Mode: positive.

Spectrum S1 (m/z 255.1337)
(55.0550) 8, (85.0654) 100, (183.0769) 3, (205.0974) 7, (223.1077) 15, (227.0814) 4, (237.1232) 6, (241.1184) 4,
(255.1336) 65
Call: Tentative composition C12H19N2O4+. Confidence 0.65. Eluted at 425 s.
Peak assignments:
- 255.1336 precursor
- 241.1184 C11H17N2O4+ (CH2 lost)
- 223.1077 C11H15N2O3+ (CH4O lost)
- 205.0974 C11H13N2O2+ (CH6O2 lost)
- 85.0654 C5H9O+
- 55.0550 C4H7+

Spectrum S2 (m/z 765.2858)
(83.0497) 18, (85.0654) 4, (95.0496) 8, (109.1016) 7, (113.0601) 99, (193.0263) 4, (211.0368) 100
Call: Small ions: 113.0601 C6H9O2+, 109.1016 C8H13+, 95.0496 C6H7O+, 83.0497 C5H7O+. Eluted at 433 s.

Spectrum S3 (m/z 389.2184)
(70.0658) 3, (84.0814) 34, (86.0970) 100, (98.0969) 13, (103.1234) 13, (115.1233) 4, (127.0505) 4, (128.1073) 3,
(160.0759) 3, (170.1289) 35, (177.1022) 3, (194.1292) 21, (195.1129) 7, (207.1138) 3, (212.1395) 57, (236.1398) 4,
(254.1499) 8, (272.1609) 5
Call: Likely formula C20H28N4O4 ([M+H]+, ion C20H29N4O4+). Confidence 0.80. Eluted at 427 s.
Peak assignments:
- 272.1609 C12H22N3O4+
- 212.1395 C10H18N3O2+
- 195.1129 C10H15N2O2+
- 194.1292 C10H16N3O+
- 170.1289 C8H16N3O+
- 103.1234 C5H15N2+
- 98.0969 C6H12N+
- 86.0970 C5H12N+
- 84.0814 C5H10N+

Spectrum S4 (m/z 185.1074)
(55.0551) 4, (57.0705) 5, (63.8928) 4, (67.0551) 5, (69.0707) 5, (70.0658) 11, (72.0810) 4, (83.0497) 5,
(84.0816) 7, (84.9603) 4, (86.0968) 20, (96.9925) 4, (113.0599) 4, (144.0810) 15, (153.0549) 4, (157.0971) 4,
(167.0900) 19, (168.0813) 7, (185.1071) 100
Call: Ion formula C12H13N2+; adduct and structure open. Eluted at 429 s.

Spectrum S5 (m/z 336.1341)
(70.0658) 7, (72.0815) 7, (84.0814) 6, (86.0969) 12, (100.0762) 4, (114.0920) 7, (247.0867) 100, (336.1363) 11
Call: Small ions: 114.0920 C6H12NO+, 86.0969 C5H12N+, 84.0814 C5H10N+, 72.0815 C4H10N+, 70.0658 C4H8N+. Eluted at 419 s.

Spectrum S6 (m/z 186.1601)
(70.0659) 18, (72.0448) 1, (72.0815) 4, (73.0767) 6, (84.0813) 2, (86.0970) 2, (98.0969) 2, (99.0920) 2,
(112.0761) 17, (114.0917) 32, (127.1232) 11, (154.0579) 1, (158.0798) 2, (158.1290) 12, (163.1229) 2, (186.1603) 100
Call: Likely formula C9H19N3O ([M+H]+, ion C9H20N3O+). Confidence 0.84. Eluted at 422 s.
Peak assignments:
- 186.1603 precursor
- 158.1290 C7H16N3O+ (C2H4 lost)
- 127.1232 C7H15N2+ (C2H5NO lost)
- 114.0917 C6H12NO+ (C3H8N2 lost)
- 112.0761 C6H10NO+ (C3H10N2 lost)
- 99.0920 C5H11N2+ (C4H9NO lost)
- 98.0969 C6H12N+ (C3H8N2O lost)
- 86.0970 C5H12N+
- 84.0813 C5H10N+
- 73.0767 C3H9N2+
- 72.0815 C4H10N+
- 72.0448 C3H6NO+
- 70.0659 C4H8N+

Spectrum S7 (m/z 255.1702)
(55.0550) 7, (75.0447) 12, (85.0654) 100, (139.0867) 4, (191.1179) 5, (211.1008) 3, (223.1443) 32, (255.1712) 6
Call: Likely formula C13H22N2O3 ([M+H]+, ion C13H23N2O3+). Confidence 0.70. Eluted at 421 s.
Peak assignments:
- 255.1712 precursor
- 223.1443 C12H19N2O2+ (CH4O lost)
- 191.1179 C11H15N2O+ (C2H8O2 lost)
- 139.0867 C7H11N2O+
- 85.0654 C5H9O+
- 75.0447 C3H7O2+
- 55.0550 C4H7+

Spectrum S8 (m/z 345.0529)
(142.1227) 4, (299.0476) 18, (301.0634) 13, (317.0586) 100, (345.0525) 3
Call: Precursor loses CO to 317.0586, CO2 to 301.0634, CH2O2 to 299.0476. Eluted at 424 s.

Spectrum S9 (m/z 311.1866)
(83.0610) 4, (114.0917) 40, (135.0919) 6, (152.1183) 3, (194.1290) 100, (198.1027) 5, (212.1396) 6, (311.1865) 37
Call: Small ions: 135.0919 C8H11N2+, 114.0917 C6H12NO+. Eluted at 418 s.

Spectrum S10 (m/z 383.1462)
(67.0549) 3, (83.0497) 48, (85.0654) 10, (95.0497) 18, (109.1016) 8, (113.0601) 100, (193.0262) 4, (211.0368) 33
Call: Formula candidates: C15H28O9P+ 0.54; C20H24NaO6+ 0.30. The first would be C15H27O9P as [M+H]+. Assuming C15H28O9P+: fragment formulas: 211.0368 C6H12O6P+, 113.0601 C6H9O2+, 109.1016 C8H13+, 95.0497 C6H7O+, 85.0654 C5H9O+, 83.0497 C5H7O+. Eluted at 433 s.

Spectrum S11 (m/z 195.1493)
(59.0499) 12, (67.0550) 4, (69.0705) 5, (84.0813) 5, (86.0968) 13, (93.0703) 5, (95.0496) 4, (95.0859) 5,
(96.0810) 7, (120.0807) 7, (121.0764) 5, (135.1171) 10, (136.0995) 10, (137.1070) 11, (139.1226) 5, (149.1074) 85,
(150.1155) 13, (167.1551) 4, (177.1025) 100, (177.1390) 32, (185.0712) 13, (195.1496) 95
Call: Tentative composition C11H19N2O+. Confidence 0.79. Eluted at 429 s.
Peak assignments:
- 195.1496 precursor
- 177.1390 C11H17N2+ (H2O lost)
- 167.1551 C10H19N2+ (CO lost)
- 150.1155 C9H14N2+•
- 149.1074 C9H13N2+ (C2H6O lost)
- 139.1226 C8H15N2+ (C3H4O lost)
- 137.1070 C8H13N2+ (C3H6O lost)
- 135.1171 C10H15+ (CH4N2O lost)
- 121.0764 C7H9N2+ (C4H10O lost)
- 120.0807 C8H10N+ (C3H9NO lost)
- 96.0810 C6H10N+ (C5H9NO lost)
- 95.0859 C7H11+
- 95.0496 C6H7O+
- 93.0703 C7H9+
- 86.0968 C5H12N+
- 84.0813 C5H10N+
- 69.0705 C5H9+
- 67.0550 C5H7+
- 59.0499 C3H7O+

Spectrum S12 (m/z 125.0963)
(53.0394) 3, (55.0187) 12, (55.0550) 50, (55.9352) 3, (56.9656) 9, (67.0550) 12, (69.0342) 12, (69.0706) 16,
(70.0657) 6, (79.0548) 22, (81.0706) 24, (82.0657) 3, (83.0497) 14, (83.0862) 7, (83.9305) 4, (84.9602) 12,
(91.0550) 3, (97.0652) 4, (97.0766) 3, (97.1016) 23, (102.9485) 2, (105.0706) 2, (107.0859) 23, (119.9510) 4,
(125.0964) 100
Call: Precursor loses H2O to 107.0859, CO to 97.1016, C3H6 to 83.0497, C2H6O to 79.0548. Small ions: 107.0859 C8H11+, 97.1016 C7H13+, 97.0652 C6H9O+, 83.0862 C6H11+, 83.0497 C5H7O+, 82.0657 C5H8N+, 81.0706 C6H9+, 79.0548 C6H7+, 70.0657 C4H8N+, 69.0706 C5H9+, 69.0342 C4H5O+, 67.0550 C5H7+. Eluted at 423 s.

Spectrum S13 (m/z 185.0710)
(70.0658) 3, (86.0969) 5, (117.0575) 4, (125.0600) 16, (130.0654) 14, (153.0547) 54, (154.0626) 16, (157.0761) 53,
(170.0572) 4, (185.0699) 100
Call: Precursor loses CO to 157.0761. Small ions: 130.0654 C9H8N+. Commonly read as 130.0654 (indole methylene), though other structures fit. Eluted at 421 s.

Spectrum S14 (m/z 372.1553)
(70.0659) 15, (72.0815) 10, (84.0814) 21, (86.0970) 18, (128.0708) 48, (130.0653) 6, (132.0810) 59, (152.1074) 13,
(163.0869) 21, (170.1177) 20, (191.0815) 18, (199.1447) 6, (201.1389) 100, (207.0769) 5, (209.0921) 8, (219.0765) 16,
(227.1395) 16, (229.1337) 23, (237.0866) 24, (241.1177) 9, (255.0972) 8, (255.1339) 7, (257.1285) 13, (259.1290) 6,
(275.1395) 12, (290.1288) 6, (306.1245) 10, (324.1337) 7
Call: Tentative composition C19H22N3O5+. Confidence 0.70. Eluted at 426 s.
Peak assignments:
- 306.1245 C18H16N3O2+ (CH6O3 lost)
- 275.1395 C15H19N2O3+ (C4H3NO2 lost)
- 229.1337 C14H17N2O+
- 219.0765 C11H11N2O3+
- 209.0921 C10H13N2O3+
- 207.0769 C10H11N2O3+
- 201.1389 C13H17N2+
- 191.0815 C10H11N2O2+
- 170.1177 C9H16NO2+
- 163.0869 C9H11N2O+
- 152.1074 C9H14NO+
- 132.0810 C9H10N+
- 130.0653 C9H8N+
- 128.0708 C6H10NO2+
- 86.0970 C5H12N+
- 84.0814 C5H10N+
- 72.0815 C4H10N+
- 70.0659 C4H8N+

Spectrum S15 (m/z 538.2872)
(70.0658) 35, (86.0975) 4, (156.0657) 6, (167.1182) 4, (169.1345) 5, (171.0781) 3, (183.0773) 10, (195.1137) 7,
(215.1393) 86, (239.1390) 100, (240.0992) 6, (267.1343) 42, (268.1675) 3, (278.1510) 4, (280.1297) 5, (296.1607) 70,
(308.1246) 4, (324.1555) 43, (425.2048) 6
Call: Small ions: 156.0657 C7H10NO3+, 70.0658 C4H8N+. Commonly read as 70.0658 (proline immonium), though other structures fit. Eluted at 419 s.

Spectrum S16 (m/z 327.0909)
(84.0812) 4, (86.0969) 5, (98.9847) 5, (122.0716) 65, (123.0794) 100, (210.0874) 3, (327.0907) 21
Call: Small ions: 122.0716 C6H8N3+, 86.0969 C5H12N+. Formula candidates: C16H15N4O2S+ 0.73; C10H16N4NaO7+ 0.27. The first would be C16H14N4O2S as [M+H]+. Eluted at 419 s.

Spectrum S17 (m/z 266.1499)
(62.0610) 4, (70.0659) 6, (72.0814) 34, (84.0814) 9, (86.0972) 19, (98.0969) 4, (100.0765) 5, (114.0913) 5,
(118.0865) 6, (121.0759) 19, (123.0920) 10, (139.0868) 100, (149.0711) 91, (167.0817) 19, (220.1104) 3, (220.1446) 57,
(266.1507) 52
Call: Likely formula C13H19N3O3 ([M+H]+, ion C13H20N3O3+). Likely class: Carboxylic acids and derivatives. Confidence 0.75. Eluted at 423 s.
Peak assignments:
- 266.1507 precursor
- 220.1446 C12H18N3O+ (CH2O2 lost)
- 167.0817 C8H11N2O2+ (C5H9NO lost)
- 149.0711 C8H9N2O+
- 139.0868 C7H11N2O+
- 123.0920 C7H11N2+
- 121.0759 C7H9N2+
- 118.0865 C5H12NO2+
- 114.0913 C6H12NO+
- 100.0765 C5H10NO+
- 98.0969 C6H12N+
- 86.0972 C5H12N+
- 84.0814 C5H10N+
- 72.0814 C4H10N+
- 70.0659 C4H8N+

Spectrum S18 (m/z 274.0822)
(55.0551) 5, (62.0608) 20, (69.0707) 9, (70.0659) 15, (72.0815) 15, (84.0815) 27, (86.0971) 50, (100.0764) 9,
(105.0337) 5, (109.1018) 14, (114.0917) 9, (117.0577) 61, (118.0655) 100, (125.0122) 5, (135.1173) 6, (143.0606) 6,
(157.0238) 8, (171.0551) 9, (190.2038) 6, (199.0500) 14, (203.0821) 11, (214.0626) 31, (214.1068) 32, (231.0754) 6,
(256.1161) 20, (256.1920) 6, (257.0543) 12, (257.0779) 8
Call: Likely formula C13H11N3O4 ([M+H]+, ion C13H12N3O4+). Eluted at 426 s.

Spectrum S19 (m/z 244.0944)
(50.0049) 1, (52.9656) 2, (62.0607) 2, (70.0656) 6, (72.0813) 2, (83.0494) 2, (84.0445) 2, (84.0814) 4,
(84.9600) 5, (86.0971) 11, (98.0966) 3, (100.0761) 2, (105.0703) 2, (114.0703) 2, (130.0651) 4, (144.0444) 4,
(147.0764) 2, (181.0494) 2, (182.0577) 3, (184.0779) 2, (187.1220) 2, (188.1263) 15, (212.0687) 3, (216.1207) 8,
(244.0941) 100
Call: Ion formula C12H15NNaO3+; adduct and structure open. This ion alone may not settle the call. Confidence 0.98. Eluted at 431 s.
Peak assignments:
- 244.0941 precursor
- 212.0687 C11H11NNaO2+ (CH4O lost)
- 182.0577 C10H9NNaO+ (C2H6O2 lost)
- 144.0444 C9H6NO+
- 130.0651 C9H8N+
- 105.0703 C8H9+
- 100.0761 C5H10NO+
- 98.0966 C6H12N+
- 86.0971 C5H12N+
- 84.0814 C5H10N+
- 84.0445 C4H6NO+
- 83.0494 C5H7O+
- 72.0813 C4H10N+
- 70.0656 C4H8N+
- 62.0607 C2H8NO+

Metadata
Sample origin: Caenorhabditis elegans
Mass spectrometer: Q Exactive HF
Study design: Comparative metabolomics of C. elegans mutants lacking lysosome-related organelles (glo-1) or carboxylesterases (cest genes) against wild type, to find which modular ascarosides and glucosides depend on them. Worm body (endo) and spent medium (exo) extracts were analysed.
Genotype: glo-1 null mutant
Method: MS2 acquisition: top5
Material: spent medium (exo-metabolome)
Title: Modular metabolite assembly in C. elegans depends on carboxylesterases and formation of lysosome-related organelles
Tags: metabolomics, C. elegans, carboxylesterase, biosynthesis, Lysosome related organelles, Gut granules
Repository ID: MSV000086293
